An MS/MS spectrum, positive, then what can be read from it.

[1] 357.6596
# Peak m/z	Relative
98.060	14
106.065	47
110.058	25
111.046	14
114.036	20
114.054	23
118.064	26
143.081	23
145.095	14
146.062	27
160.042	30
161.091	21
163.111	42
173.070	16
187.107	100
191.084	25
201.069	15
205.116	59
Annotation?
Fragments with one fitting formula: 143.081 C6H11N2O2+, 118.064 C8H8N+, 114.054 C5H8NO2+, 106.065 C7H8N+. Retention 96 s.

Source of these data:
Source: Mus musculus
Instrument: impact
Genotype: ApoE knockout
Material: feces
Dataset: ApoE-Knockout Mice Hypoxia Antibiotics
Keywords: Fecal, Mouse, Hypoxia
